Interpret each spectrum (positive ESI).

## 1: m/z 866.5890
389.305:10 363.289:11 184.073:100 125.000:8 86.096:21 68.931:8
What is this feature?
Tentatively PC(MonoMe(11,5)/MonoMe(9,5)), CCCCCc1cc(C)c(CCCCCCCCCCC(=O)OCC(COP(=O)(O)OCC[N+](C)(C)C)OC(=O)CCCCCCCCc2oc(CCCCC)cc2C)o1 or a related isomer (C48H85NO10P, [M]+). Class: Glycerophospholipids. Energy setting: 27.5.
Fragment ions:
- 86.096: C5H12N+
- 125.000: C2H6O4P+
- 363.289: C23H39O3+
- 389.305: C25H41O3+

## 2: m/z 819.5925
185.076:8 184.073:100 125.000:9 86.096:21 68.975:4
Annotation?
Tentatively the lipid PC 36:2;O2 (C44H84NO10P, [M+H]+). What was isolated is the M+1 isotope of that ion. Energy setting: 27.5.

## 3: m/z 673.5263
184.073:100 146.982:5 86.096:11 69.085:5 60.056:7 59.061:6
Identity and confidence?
C37H74N2O6P+; most likely C37H73N2O6P as [M+H]+. No structure assigned. Class: Sphingolipids. Energy setting: 27.5.
Fragment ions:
- 59.061: C2H7N2+
- 86.096: C5H12N+

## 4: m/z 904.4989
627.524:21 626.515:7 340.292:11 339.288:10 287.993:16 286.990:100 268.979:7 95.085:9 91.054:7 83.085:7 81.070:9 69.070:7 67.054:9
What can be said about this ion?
Small ions: 95.085 C7H11+, 91.054 C7H7+, 83.085 C6H11+, 81.070 C6H9+, 69.070 C5H9+, 67.054 C5H7+. No formula scored well. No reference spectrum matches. Energy setting: 27.5.

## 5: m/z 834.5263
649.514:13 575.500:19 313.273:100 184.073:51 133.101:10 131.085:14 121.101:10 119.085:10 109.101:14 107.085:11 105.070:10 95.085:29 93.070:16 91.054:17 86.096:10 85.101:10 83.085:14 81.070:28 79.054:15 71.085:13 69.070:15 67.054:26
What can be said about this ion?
Likely the lipid PS 40:7 (C46H76NO10P, [M+H]+). Energy setting: 27.5.
Fragment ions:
- 67.054: C5H7+
- 69.070: C5H9+
- 71.085: C5H11+
- 79.054: C6H7+
- 81.070: C6H9+
- 83.085: C6H11+
- 85.101: C6H13+
- 86.096: C5H12N+
- 91.054: C7H7+
- 93.070: C7H9+
- 95.085: C7H11+
- 105.070: C8H9+
- 107.085: C8H11+
- 109.101: C8H13+
- 119.085: C9H11+
- 121.101: C9H13+
- 131.085: C10H11+
- 133.101: C10H13+
- 313.273: C19H37O3+

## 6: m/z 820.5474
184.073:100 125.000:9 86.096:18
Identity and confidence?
Likely the lipid PC 38:7;O (C46H78NO9P, [M+H]+). Energy setting: 27.5.
Fragment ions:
- 86.096: C5H12N+
- 125.000: C2H6O4P+

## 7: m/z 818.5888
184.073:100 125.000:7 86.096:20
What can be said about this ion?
Tentatively the lipid PC 36:2;O2 (C44H84NO10P, [M+H]+). Energy setting: 27.5.
Fragment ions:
- 86.096: C5H12N+
- 125.000: C2H6O4P+

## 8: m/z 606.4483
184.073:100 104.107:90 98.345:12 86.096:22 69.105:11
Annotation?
Tentatively the lipid LPC 24:1 (C32H64NO7P, [M+H]+). Energy setting: 27.5.
Fragment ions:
- 86.096: C5H12N+
- 104.107: C5H14NO+

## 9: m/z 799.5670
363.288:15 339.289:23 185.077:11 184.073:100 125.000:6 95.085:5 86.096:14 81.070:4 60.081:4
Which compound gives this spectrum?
Small ions: 95.085 C7H11+, 86.096 C5H12N+. No formula scored well. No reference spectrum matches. Energy setting: 27.5.

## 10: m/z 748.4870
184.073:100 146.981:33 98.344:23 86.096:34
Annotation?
Tentative composition C40H72NNaO8P+. Energy setting: 27.5.
Fragment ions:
- 86.096: C5H12N+
- 146.981: C2H5NaO4P+

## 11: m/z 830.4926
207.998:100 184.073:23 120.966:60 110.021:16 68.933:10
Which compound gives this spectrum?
Likely the lipid PS 38:6 (C44H74NO10P, [M+Na]+). Energy setting: 27.5.
Fragment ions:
- 110.021: C3H5NNaO2+
- 207.998: C3H8NNaO6P+

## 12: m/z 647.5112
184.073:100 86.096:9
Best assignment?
C35H72N2O6P+; most likely C35H71N2O6P as [M+H]+. No structure assigned. Class: Sphingolipids. Energy setting: 27.5.
Fragment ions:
- 86.096: C5H12N+

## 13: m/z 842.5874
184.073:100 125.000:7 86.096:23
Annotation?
Tentatively the lipid PC 38:4;O2 (C46H84NO10P, [M+H]+). Energy setting: 27.5.
Fragment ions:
- 86.096: C5H12N+
- 125.000: C2H6O4P+

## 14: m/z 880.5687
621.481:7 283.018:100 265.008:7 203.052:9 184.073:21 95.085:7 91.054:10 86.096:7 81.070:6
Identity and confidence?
Small ions: 95.085 C7H11+, 91.054 C7H7+, 86.096 C5H12N+, 81.070 C6H9+. No formula scored well. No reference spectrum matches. Energy setting: 27.5.

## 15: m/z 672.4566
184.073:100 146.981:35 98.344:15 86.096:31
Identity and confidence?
The ion is C34H68NNaO8P+. Class: Glycerophospholipids. Another ion of the same compound would help confirm this. Energy setting: 27.5.
Fragment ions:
- 86.096: C5H12N+
- 146.981: C2H5NaO4P+
